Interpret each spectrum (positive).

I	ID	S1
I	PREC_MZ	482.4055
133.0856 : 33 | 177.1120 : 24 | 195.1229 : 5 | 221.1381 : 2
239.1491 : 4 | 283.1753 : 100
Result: Ion C25H56NO7+, likely [M+NH4]+ of C25H52O7; structure open. Class: Organooxygen compounds. It comes off at 663 s.
Candidates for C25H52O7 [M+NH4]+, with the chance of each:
  CCCCCCCCCCCCCOCCOCCOCCOCCOCCOCCO: 24%
  CCCCCCCCCCCC(C)OCCOCCOCCOCCOCCOCCO (in silico): 8%
  none of these: 68%
Peak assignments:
  283.1753 C12H27O7+
  239.1491 C10H23O6+
  195.1229 C8H19O5+

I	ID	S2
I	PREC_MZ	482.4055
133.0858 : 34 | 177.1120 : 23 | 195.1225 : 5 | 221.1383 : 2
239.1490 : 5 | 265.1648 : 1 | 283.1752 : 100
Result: Ion C25H56NO7+, likely [M+NH4]+ of C25H52O7; structure open. Class: Organooxygen compounds. It comes off at 665 s.
Candidates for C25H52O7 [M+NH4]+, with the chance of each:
  CCCCCCCCCCCCCOCCOCCOCCOCCOCCOCCO: 24%
  CCCCCCCCCCCC(C)OCCOCCOCCOCCOCCOCCO (in silico): 8%
  none of these: 68%
Peak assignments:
  283.1752 C12H27O7+
  239.1490 C10H23O6+
  195.1225 C8H19O5+

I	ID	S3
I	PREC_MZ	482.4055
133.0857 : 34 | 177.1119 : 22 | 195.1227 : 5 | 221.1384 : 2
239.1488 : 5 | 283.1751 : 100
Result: Ion C25H56NO7+, likely [M+NH4]+ of C25H52O7; structure open. Class: Organooxygen compounds. It comes off at 666 s.
Candidates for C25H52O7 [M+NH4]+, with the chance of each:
  CCCCCCCCCCCCCOCCOCCOCCOCCOCCOCCO: 24%
  CCCCCCCCCCCC(C)OCCOCCOCCOCCOCCOCCO (in silico): 8%
  none of these: 68%
Peak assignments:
  283.1751 C12H27O7+
  239.1488 C10H23O6+
  195.1227 C8H19O5+

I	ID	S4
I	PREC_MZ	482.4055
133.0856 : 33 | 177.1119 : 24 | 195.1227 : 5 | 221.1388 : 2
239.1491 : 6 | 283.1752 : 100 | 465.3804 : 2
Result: Ion C25H56NO7+, likely [M+NH4]+ of C25H52O7; structure open. Class: Organooxygen compounds. It comes off at 669 s.
Candidates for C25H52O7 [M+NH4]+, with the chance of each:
  CCCCCCCCCCCCCOCCOCCOCCOCCOCCOCCO: 24%
  CCCCCCCCCCCC(C)OCCOCCOCCOCCOCCOCCO (in silico): 8%
  none of these: 68%
Peak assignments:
  283.1752 C12H27O7+
  239.1491 C10H23O6+
  195.1227 C8H19O5+

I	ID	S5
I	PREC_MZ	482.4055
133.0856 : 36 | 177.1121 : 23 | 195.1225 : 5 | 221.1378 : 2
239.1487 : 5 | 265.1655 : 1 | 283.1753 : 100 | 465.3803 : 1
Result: Ion C25H56NO7+, likely [M+NH4]+ of C25H52O7; structure open. Class: Organooxygen compounds. It comes off at 671 s.
Candidates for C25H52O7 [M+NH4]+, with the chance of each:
  CCCCCCCCCCCCCOCCOCCOCCOCCOCCOCCO: 24%
  CCCCCCCCCCCC(C)OCCOCCOCCOCCOCCOCCO (in silico): 8%
  none of these: 68%
Peak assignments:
  283.1753 C12H27O7+
  239.1487 C10H23O6+
  195.1225 C8H19O5+

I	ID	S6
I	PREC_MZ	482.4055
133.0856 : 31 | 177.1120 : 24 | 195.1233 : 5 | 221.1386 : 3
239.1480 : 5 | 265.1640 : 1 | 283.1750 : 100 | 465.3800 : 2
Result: Ion C25H56NO7+, likely [M+NH4]+ of C25H52O7; structure open. Class: Organooxygen compounds. It comes off at 673 s.
Candidates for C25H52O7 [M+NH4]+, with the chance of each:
  CCCCCCCCCCCCCOCCOCCOCCOCCOCCOCCO: 24%
  CCCCCCCCCCCC(C)OCCOCCOCCOCCOCCOCCO (in silico): 8%
  none of these: 68%
Peak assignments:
  283.1750 C12H27O7+
  239.1480 C10H23O6+
  195.1233 C8H19O5+

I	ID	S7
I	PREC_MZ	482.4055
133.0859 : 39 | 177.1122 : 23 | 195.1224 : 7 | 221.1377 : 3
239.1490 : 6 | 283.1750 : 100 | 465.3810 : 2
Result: Ion C25H56NO7+, likely [M+NH4]+ of C25H52O7; structure open. Class: Organooxygen compounds. It comes off at 674 s.
Candidates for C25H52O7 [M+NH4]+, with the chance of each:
  CCCCCCCCCCCCCOCCOCCOCCOCCOCCOCCO: 24%
  CCCCCCCCCCCC(C)OCCOCCOCCOCCOCCOCCO (in silico): 8%
  none of these: 68%
Peak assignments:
  283.1750 C12H27O7+
  239.1490 C10H23O6+
  195.1224 C8H19O5+

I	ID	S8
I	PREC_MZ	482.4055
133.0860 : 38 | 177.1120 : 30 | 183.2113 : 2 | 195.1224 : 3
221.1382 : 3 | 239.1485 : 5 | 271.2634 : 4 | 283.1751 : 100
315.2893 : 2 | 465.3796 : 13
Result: Ion C25H56NO7+, likely [M+NH4]+ of C25H52O7; structure open. Class: Organooxygen compounds. It comes off at 680 s.
Candidates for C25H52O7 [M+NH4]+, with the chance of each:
  CCCCCCCCCCCCCOCCOCCOCCOCCOCCOCCO: 24%
  CCCCCCCCCCCC(C)OCCOCCOCCOCCOCCOCCO (in silico): 8%
  none of these: 68%
Peak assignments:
  465.3796 C25H53O7+ (loss of NH3)
  283.1751 C12H27O7+
  239.1485 C10H23O6+

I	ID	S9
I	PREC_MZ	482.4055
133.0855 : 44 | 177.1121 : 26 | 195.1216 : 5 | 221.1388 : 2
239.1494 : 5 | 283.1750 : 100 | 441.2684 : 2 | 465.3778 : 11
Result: Ion C25H56NO7+, likely [M+NH4]+ of C25H52O7; structure open. Class: Organooxygen compounds. It comes off at 682 s.
Candidates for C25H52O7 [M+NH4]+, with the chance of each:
  CCCCCCCCCCCCCOCCOCCOCCOCCOCCOCCO: 24%
  CCCCCCCCCCCC(C)OCCOCCOCCOCCOCCOCCO (in silico): 8%
  none of these: 68%
Peak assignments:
  465.3778 C25H53O7+ (loss of NH3)
  283.1750 C12H27O7+
  239.1494 C10H23O6+
  195.1216 C8H19O5+

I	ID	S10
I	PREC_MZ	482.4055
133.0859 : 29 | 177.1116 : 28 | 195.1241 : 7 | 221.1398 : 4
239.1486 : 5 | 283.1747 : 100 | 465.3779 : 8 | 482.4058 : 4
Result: Ion C25H56NO7+, likely [M+NH4]+ of C25H52O7; structure open. Class: Organooxygen compounds. It comes off at 683 s.
Candidates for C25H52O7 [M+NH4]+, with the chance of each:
  CCCCCCCCCCCCCOCCOCCOCCOCCOCCOCCO: 24%
  CCCCCCCCCCCC(C)OCCOCCOCCOCCOCCOCCO (in silico): 8%
  none of these: 68%
Peak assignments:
  482.4058 C25H56NO7+ precursor
  465.3779 C25H53O7+ (loss of NH3)
  283.1747 C12H27O7+
  239.1486 C10H23O6+

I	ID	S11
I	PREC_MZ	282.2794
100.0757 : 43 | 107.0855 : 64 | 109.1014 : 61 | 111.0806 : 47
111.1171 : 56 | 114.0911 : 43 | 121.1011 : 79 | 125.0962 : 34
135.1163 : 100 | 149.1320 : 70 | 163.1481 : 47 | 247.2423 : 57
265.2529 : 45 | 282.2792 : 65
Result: A weak lead: FA 18:1 amide, C18H35NO, [M+H]+. It comes off at 689 s.
Peak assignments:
  282.2792 C18H36NO+ precursor
  265.2529 C18H33O+ (loss of NH3)
  247.2423 C18H31+ (loss of H2O + NH3)
  149.1320 C11H17+
  135.1163 C10H15+
  125.0962 C8H13O+
  121.1011 C9H13+
  114.0911 C6H12NO+
  111.1171 C8H15+
  111.0806 C7H11O+
  109.1014 C8H13+
  107.0855 C8H11+
  100.0757 C5H10NO+

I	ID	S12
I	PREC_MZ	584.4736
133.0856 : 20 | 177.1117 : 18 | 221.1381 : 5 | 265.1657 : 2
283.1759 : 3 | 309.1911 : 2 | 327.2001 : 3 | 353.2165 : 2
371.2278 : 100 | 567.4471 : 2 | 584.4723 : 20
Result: Ion C30H66NO9+, likely [M+NH4]+ of C30H62O9; structure open. It comes off at 689 s.
Candidates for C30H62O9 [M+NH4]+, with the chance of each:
  CCCCCCCCCCCCCCOCCOCCOCCOCCOCCOCCOCCOCCO: 43%
  CCCCCCCCCCCCC(C)OCCOCCOCCOCCOCCOCCOCCOCCO (in silico): 5%
  none of these: 52%
Peak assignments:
  584.4723 C30H66NO9+ precursor
  371.2278 C16H35O9+
  221.1381 C10H21O5+
  177.1117 C8H17O4+
  133.0856 C6H13O3+

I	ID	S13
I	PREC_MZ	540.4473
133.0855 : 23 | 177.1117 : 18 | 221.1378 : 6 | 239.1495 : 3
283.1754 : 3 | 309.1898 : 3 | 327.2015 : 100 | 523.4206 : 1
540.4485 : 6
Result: Ion C28H62NO8+, likely [M+NH4]+ of C28H58O8; structure open. It comes off at 690 s.
Candidates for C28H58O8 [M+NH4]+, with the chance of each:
  CCCCCCCCCCCCCCOCCOCCOCCOCCOCCOCCOCCO: 26%
  CCCCCCCCCCCCC(C)OCCOCCOCCOCCOCCOCCOCCO (in silico): 6%
  none of these: 68%
Peak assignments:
  540.4485 C28H62NO8+ precursor
  327.2015 C14H31O8+

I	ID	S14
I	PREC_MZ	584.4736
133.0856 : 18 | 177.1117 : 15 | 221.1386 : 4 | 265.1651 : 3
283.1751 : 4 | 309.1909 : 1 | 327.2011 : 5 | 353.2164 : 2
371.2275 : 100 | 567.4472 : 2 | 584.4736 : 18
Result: [M+NH4]+ of C30H62O9; a weak lead is CCCCCCCCCCCCCCOCCOCCOCCOCCOCCOCCOCCOCCO or something close to it. Class: Organooxygen compounds. It comes off at 690 s.
Candidates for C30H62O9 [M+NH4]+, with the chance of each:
  CCCCCCCCCCCCCCOCCOCCOCCOCCOCCOCCOCCOCCO: 39%
  CCCCCCCCCCCCC(C)OCCOCCOCCOCCOCCOCCOCCOCCO (in silico): 5%
  none of these: 56%
Peak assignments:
  584.4736 C30H66NO9+ precursor
  371.2275 C16H35O9+
  327.2011 C14H31O8+
  177.1117 C8H17O4+
  133.0856 C6H13O3+

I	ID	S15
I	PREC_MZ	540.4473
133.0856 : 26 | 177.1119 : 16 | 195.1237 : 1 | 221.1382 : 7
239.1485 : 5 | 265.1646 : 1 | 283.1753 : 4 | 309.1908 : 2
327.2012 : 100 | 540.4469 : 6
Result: Ion C28H62NO8+, likely [M+NH4]+ of C28H58O8; structure open. Class: Organooxygen compounds. It comes off at 692 s.
Candidates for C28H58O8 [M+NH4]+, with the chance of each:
  CCCCCCCCCCCCCCOCCOCCOCCOCCOCCOCCOCCO: 51%
  CCCCCCCCCCCCC(C)OCCOCCOCCOCCOCCOCCOCCO (in silico): 3%
  none of these: 46%
Peak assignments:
  540.4469 C28H62NO8+ precursor
  327.2012 C14H31O8+
  283.1753 C12H27O7+
  239.1485 C10H23O6+

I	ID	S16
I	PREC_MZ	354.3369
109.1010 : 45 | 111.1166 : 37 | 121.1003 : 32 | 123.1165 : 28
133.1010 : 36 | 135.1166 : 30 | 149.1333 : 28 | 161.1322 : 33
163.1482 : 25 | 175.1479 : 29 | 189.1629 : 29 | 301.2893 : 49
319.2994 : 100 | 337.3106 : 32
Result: Composition C22H44NO2+; not identified further. It comes off at 692 s.
Peak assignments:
  337.3106 C22H41O2+ (loss of NH3)
  319.2994 C22H39O+ (loss of H2O + NH3)
  301.2893 C22H37+ (loss of 2 H2O + NH3)
  189.1629 C14H21+
  175.1479 C13H19+
  163.1482 C12H19+
  161.1322 C12H17+
  149.1333 C11H17+
  135.1166 C10H15+
  133.1010 C10H13+
  123.1165 C9H15+
  121.1003 C9H13+
  111.1166 C8H15+
  109.1010 C8H13+

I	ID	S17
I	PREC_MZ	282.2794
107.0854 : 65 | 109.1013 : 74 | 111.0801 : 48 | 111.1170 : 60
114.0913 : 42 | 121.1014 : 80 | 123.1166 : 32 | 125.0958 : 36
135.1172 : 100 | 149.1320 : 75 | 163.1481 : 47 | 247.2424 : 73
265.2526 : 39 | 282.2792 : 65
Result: A weak lead: FA 18:1 amide, C18H35NO, [M+H]+. It comes off at 692 s.
Peak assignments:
  282.2792 C18H36NO+ precursor
  265.2526 C18H33O+ (loss of NH3)
  247.2424 C18H31+ (loss of H2O + NH3)
  149.1320 C11H17+
  135.1172 C10H15+
  125.0958 C8H13O+
  123.1166 C9H15+
  121.1014 C9H13+
  114.0913 C6H12NO+
  111.1170 C8H15+
  111.0801 C7H11O+
  109.1013 C8H13+
  107.0854 C8H11+

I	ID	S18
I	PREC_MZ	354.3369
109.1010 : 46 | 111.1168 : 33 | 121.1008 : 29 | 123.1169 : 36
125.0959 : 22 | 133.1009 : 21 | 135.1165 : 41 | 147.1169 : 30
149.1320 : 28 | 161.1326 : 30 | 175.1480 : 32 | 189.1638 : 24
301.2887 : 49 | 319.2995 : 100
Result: Ion C22H44NO2+, likely [M+NH4]+ of C22H40O2; structure open. It comes off at 693 s.
Peak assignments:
  319.2995 C22H39O+ (loss of H2O + NH3)
  301.2887 C22H37+ (loss of 2 H2O + NH3)
  189.1638 C14H21+
  175.1480 C13H19+
  161.1326 C12H17+
  149.1320 C11H17+
  147.1169 C11H15+
  135.1165 C10H15+
  133.1009 C10H13+
  125.0959 C8H13O+
  123.1169 C9H15+
  121.1008 C9H13+
  111.1168 C8H15+
  109.1010 C8H13+

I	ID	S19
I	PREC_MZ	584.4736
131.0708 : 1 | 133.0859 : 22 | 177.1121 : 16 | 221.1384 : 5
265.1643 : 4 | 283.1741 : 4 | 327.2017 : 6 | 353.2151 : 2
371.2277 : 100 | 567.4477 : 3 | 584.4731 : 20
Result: [M+NH4]+ of C30H62O9; a weak lead is CCCCCCCCCCCCCCOCCOCCOCCOCCOCCOCCOCCOCCO or something close to it. Class: Organooxygen compounds. It comes off at 694 s.
Candidates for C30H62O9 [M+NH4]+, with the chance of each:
  CCCCCCCCCCCCCCOCCOCCOCCOCCOCCOCCOCCOCCO: 39%
  CCCCCCCCCCCCC(C)OCCOCCOCCOCCOCCOCCOCCOCCO (in silico): 5%
  none of these: 56%
Peak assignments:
  584.4731 C30H66NO9+ precursor
  371.2277 C16H35O9+
  327.2017 C14H31O8+
  265.1643 C12H25O6+
  221.1384 C10H21O5+
  177.1121 C8H17O4+
  133.0859 C6H13O3+

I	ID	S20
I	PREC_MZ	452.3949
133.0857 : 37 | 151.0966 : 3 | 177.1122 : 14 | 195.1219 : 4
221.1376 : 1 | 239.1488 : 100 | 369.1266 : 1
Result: [M+NH4]+ of C24H50O6; a weak lead is CCCCCCCCCCCCCCOCCOCCOCCOCCOCCO or something close to it. Class: Organooxygen compounds. It comes off at 694 s.
Candidates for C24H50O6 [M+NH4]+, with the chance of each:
  CCCCCCCCCCCCCCOCCOCCOCCOCCOCCO: 43%
  CCCCCCCCCCCCC(C)OCCOCCOCCOCCOCCO (in silico): 5%
  none of these: 52%
Peak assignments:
  239.1488 C10H23O6+
  195.1219 C8H19O5+

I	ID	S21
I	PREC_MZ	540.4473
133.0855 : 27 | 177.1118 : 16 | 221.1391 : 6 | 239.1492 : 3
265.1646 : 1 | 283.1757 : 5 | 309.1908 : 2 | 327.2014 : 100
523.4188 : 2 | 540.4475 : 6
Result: Ion C28H62NO8+, likely [M+NH4]+ of C28H58O8; structure open. It comes off at 695 s.
Candidates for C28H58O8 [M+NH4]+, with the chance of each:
  CCCCCCCCCCCCCCOCCOCCOCCOCCOCCOCCOCCO: 26%
  CCCCCCCCCCCCC(C)OCCOCCOCCOCCOCCOCCOCCO (in silico): 6%
  none of these: 68%
Peak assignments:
  540.4475 C28H62NO8+ precursor
  327.2014 C14H31O8+
  283.1757 C12H27O7+

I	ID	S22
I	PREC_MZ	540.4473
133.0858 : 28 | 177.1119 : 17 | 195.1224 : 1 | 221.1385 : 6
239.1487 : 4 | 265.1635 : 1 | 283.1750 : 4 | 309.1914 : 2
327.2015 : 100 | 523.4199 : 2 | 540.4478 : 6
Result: Ion C28H62NO8+, likely [M+NH4]+ of C28H58O8; structure open. It comes off at 696 s.
Candidates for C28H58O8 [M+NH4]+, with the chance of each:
  CCCCCCCCCCCCCCOCCOCCOCCOCCOCCOCCOCCO: 26%
  CCCCCCCCCCCCC(C)OCCOCCOCCOCCOCCOCCOCCO (in silico): 6%
  none of these: 68%
Peak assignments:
  540.4478 C28H62NO8+ precursor
  327.2015 C14H31O8+
  283.1750 C12H27O7+

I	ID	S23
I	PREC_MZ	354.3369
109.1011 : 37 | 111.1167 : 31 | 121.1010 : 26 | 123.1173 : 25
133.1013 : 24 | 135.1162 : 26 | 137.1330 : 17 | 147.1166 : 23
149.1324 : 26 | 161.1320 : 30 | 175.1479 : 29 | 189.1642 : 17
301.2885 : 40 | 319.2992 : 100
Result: Ion C22H44NO2+, likely [M+NH4]+ of C22H40O2; structure open. It comes off at 696 s.
Peak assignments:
  319.2992 C22H39O+ (loss of H2O + NH3)
  301.2885 C22H37+ (loss of 2 H2O + NH3)
  189.1642 C14H21+
  175.1479 C13H19+
  161.1320 C12H17+
  149.1324 C11H17+
  147.1166 C11H15+
  137.1330 C10H17+
  135.1162 C10H15+
  133.1013 C10H13+
  123.1173 C9H15+
  121.1010 C9H13+
  111.1167 C8H15+
  109.1011 C8H13+

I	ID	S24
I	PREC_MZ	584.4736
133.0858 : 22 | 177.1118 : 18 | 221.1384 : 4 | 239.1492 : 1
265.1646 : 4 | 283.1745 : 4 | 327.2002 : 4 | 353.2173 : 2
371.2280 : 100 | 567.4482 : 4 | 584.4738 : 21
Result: [M+NH4]+ of C30H62O9; a weak lead is CCCCCCCCCCCCCCOCCOCCOCCOCCOCCOCCOCCOCCO or something close to it. Class: Organooxygen compounds. It comes off at 697 s.
Candidates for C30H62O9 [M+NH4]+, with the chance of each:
  CCCCCCCCCCCCCCOCCOCCOCCOCCOCCOCCOCCOCCO: 39%
  CCCCCCCCCCCCC(C)OCCOCCOCCOCCOCCOCCOCCOCCO (in silico): 5%
  none of these: 56%
Peak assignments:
  584.4738 C30H66NO9+ precursor
  371.2280 C16H35O9+
  327.2002 C14H31O8+
  283.1745 C12H27O7+
  265.1646 C12H25O6+
  221.1384 C10H21O5+
  177.1118 C8H17O4+
  133.0858 C6H13O3+

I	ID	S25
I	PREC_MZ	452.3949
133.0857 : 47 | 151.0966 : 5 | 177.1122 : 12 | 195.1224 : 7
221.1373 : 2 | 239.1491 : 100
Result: [M+NH4]+ of C24H50O6; a weak lead is CCCCCCCCCCCCCCOCCOCCOCCOCCOCCO or something close to it. Class: Organooxygen compounds. It comes off at 697 s.
Candidates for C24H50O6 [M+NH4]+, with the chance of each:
  CCCCCCCCCCCCCCOCCOCCOCCOCCOCCO: 43%
  CCCCCCCCCCCCC(C)OCCOCCOCCOCCOCCO (in silico): 5%
  none of these: 52%
Peak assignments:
  239.1491 C10H23O6+
  195.1224 C8H19O5+
  151.0966 C6H15O4+

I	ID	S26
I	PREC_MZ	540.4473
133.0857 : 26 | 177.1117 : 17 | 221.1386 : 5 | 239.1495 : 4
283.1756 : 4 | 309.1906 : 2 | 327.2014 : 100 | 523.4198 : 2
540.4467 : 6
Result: Ion C28H62NO8+, likely [M+NH4]+ of C28H58O8; structure open. It comes off at 698 s.
Candidates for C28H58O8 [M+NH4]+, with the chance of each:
  CCCCCCCCCCCCCCOCCOCCOCCOCCOCCOCCOCCO: 26%
  CCCCCCCCCCCCC(C)OCCOCCOCCOCCOCCOCCOCCO (in silico): 6%
  none of these: 68%
Peak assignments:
  540.4467 C28H62NO8+ precursor
  327.2014 C14H31O8+
  283.1756 C12H27O7+
  239.1495 C10H23O6+

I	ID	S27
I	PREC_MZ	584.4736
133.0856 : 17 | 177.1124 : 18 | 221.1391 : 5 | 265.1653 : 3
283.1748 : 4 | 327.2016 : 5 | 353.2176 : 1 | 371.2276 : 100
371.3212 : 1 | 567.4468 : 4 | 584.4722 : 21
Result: [M+NH4]+ of C30H62O9; a weak lead is CCCCCCCCCCCCCCOCCOCCOCCOCCOCCOCCOCCOCCO or something close to it. Class: Organooxygen compounds. It comes off at 699 s.
Candidates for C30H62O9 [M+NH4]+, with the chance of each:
  CCCCCCCCCCCCCCOCCOCCOCCOCCOCCOCCOCCOCCO: 39%
  CCCCCCCCCCCCC(C)OCCOCCOCCOCCOCCOCCOCCOCCO (in silico): 5%
  none of these: 56%
Peak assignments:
  584.4722 C30H66NO9+ precursor
  567.4468 C30H63O9+ (loss of NH3)
  371.2276 C16H35O9+
  327.2016 C14H31O8+
  221.1391 C10H21O5+
  177.1124 C8H17O4+
  133.0856 C6H13O3+

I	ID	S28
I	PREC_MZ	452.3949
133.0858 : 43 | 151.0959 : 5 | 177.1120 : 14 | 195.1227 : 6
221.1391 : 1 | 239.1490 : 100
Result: [M+NH4]+ of C24H50O6; a weak lead is CCCCCCCCCCCCCCOCCOCCOCCOCCOCCO or something close to it. Class: Organooxygen compounds. It comes off at 699 s.
Candidates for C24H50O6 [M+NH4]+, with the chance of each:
  CCCCCCCCCCCCCCOCCOCCOCCOCCOCCO: 43%
  CCCCCCCCCCCCC(C)OCCOCCOCCOCCOCCO (in silico): 5%
  none of these: 52%
Peak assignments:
  239.1490 C10H23O6+
  195.1227 C8H19O5+
  151.0959 C6H15O4+

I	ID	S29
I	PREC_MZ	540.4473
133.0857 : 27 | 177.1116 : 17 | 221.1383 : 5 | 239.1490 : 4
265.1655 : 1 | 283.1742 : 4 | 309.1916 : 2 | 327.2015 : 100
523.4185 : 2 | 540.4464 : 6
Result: Ion C28H62NO8+, likely [M+NH4]+ of C28H58O8; structure open. It comes off at 700 s.
Candidates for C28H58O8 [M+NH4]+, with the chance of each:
  CCCCCCCCCCCCCCOCCOCCOCCOCCOCCOCCOCCO: 26%
  CCCCCCCCCCCCC(C)OCCOCCOCCOCCOCCOCCOCCO (in silico): 6%
  none of these: 68%
Peak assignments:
  540.4464 C28H62NO8+ precursor
  327.2015 C14H31O8+

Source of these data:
Sample origin: Streptomyces sp. MBT84
Mass spectrometer: Shimadzu 9030 QTOF mass spectrometer
Study design: Streptomyces sp. MBT84 was grown on minimal medium agar with or without catechol to test whether catechol elicits expression of biosynthetic gene clusters. Extracts were profiled by LC-MS/MS and molecular networking, alongside medium blanks.
Run details: dose: 100 µM; material: agar culture extract; treatment: catechol; medium: minimal medium agar with 1% glycerol, 0.5% mannitol, 25 mM TES; time: 5 days
Data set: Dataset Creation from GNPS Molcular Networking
